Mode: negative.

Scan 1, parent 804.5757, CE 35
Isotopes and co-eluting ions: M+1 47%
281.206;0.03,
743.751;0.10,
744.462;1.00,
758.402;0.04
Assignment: Tentative composition C43H83NO10P-. Much of the strong signal is not assigned to this ion. It comes off at 96.7 min.

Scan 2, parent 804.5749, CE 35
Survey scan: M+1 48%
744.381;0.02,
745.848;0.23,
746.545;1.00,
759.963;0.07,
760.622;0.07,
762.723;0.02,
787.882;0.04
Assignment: Tentatively the lipid PC 33:1 (C41H80NO8P, [M+CH3COO]-). It comes off at 96.5 min.

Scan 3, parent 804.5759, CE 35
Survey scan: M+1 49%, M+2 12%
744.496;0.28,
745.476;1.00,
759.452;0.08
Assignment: The ion is C43H83NO10P-. Much of the strong signal is not assigned to this ion. It comes off at 97.1 min.

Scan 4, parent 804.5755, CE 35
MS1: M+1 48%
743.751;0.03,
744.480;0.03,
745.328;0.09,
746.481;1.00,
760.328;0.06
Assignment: Tentative composition C43H83NO10P-. Much of the strong signal is not assigned to this ion. It comes off at 97.1 min.

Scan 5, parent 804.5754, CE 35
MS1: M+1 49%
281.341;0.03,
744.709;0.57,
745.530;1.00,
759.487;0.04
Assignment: Tentative composition C43H83NO10P-. A better scan would help confirm this. It comes off at 97.3 min.

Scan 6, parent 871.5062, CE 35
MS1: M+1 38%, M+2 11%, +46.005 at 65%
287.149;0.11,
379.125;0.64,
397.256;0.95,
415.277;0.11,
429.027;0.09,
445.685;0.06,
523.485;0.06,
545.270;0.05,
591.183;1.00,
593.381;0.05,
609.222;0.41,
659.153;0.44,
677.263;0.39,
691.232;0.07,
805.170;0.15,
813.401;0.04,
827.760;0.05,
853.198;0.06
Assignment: Tentative composition C45H75O16-. A better scan would help confirm this. Much of the strong signal is not assigned to this ion. It comes off at 96.6 min.

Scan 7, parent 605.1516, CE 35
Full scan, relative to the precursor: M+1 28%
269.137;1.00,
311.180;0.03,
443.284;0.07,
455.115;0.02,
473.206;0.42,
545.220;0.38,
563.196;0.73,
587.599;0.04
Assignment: Tentative composition C28H29O15-. A better scan would help confirm this. Much of the strong signal is not assigned to this ion. It comes off at 97.0 min.

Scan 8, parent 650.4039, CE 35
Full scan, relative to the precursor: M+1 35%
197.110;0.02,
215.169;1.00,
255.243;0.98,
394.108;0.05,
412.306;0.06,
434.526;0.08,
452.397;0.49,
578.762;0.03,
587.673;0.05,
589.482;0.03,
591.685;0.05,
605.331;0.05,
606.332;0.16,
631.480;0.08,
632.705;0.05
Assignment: No confident match or formula. It comes off at 96.9 min.

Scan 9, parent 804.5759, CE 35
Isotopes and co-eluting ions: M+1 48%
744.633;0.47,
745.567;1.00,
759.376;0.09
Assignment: Tentative composition C43H83NO10P-. A better scan would help confirm this. It comes off at 96.6 min.

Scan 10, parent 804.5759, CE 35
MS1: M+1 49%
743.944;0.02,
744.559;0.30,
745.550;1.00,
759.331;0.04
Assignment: The ion is C43H83NO10P-. Much of the strong signal is not assigned to this ion. It comes off at 97.2 min.

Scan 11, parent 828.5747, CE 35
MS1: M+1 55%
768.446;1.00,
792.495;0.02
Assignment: Tentative composition C45H83NO10P-. Much of the strong signal is not assigned to this ion. It comes off at 96.5 min.

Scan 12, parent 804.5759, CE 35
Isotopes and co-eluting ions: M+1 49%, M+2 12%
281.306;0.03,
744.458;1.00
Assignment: Tentative composition C43H83NO10P-. Much of the strong signal is not assigned to this ion. It comes off at 97.1 min.

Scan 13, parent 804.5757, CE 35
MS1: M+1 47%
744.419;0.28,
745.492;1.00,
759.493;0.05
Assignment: The ion is C43H83NO10P-. It comes off at 96.7 min.

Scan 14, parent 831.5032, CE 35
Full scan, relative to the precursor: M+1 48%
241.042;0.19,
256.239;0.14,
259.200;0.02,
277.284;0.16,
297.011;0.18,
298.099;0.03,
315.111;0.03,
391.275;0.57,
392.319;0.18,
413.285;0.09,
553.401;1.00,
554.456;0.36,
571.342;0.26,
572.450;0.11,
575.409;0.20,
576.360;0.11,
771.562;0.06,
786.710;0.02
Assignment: Tentative composition C43H76O13P-. It comes off at 96.9 min.
Peak assignments: 576.360 C33H53O6P-• | 575.409 C31H60O7P- | 571.342 C30H52O8P- | 553.401 C32H58O5P- | 413.285 C30H37O-

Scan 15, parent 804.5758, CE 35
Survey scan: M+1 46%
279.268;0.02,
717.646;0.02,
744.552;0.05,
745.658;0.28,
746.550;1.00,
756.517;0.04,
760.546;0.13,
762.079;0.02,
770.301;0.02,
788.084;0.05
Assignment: Tentatively the lipid PE 36:1 (C41H80NO8P, [M+CH3COO]-). It comes off at 96.4 min.
Peak assignments: 756.517 C41H75NO9P- loss of C2H8O | 744.552 C41H79NO8P- loss of C2H4O2

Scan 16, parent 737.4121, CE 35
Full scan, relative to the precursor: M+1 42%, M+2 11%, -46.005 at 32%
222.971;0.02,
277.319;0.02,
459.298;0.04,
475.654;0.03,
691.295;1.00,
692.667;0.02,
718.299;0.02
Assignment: Tentative composition C39H61O13-. Another ion of the same compound would help confirm this. Much of the strong signal is not assigned to this ion. It comes off at 96.3 min.

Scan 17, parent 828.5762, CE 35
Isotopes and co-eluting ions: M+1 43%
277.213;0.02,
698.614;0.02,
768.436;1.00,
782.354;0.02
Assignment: Tentative composition C45H83NO10P-. Much of the strong signal is not assigned to this ion. It comes off at 96.4 min.

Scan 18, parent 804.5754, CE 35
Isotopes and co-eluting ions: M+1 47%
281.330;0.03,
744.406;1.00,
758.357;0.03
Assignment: Tentative composition C43H83NO10P-. Much of the strong signal is not assigned to this ion. It comes off at 96.7 min.

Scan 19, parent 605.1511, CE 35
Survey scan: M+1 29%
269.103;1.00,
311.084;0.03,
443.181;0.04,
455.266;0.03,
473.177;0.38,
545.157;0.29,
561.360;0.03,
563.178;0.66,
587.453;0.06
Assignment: Tentative composition C28H29O15-. A better scan would help confirm this. It comes off at 96.3 min.

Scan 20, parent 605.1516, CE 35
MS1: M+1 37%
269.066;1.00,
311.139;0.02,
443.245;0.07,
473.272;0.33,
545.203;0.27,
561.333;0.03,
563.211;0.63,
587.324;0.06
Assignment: Tentative composition C28H29O15-. A better scan would help confirm this. Much of the strong signal is not assigned to this ion. It comes off at 96.7 min.

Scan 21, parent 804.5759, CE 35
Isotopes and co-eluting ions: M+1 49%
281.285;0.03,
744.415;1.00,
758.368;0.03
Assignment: Tentative composition C43H83NO10P-. A better scan would help confirm this. Much of the strong signal is not assigned to this ion. It comes off at 97.2 min.

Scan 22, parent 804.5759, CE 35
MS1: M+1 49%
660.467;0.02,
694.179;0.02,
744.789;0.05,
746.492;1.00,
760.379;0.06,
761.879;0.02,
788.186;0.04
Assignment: The ion is C43H83NO10P-. It comes off at 97.2 min.

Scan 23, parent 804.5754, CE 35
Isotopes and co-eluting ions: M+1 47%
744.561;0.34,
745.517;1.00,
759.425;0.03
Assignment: The ion is C43H83NO10P-. Much of the strong signal is not assigned to this ion. It comes off at 96.7 min.

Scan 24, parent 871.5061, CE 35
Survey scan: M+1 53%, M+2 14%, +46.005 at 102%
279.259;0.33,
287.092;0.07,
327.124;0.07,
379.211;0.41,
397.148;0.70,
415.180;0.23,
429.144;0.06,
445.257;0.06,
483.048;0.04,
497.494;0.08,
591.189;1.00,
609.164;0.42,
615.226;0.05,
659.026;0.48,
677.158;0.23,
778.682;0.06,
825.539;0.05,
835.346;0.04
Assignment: Tentative composition C45H75O16-. A better scan would help confirm this. It comes off at 96.8 min.

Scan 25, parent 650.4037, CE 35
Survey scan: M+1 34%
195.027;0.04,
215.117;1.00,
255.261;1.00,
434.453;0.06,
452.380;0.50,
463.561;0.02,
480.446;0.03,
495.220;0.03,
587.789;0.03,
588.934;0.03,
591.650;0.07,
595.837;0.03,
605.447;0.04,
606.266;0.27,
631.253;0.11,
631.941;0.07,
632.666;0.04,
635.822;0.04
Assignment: Tentative composition C32H61NO10P-. It comes off at 96.8 min.

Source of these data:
Listed for the study as a whole: Petroselinum crispum, blank sample
Mass spectrometer: LTQ-FT (Thermo Fisher Scientific)
Sample: organism: Petroselinum crispum; tissue: shoot; cultivar: Paramount
Dataset: LC-MS analysis of parsley
Repository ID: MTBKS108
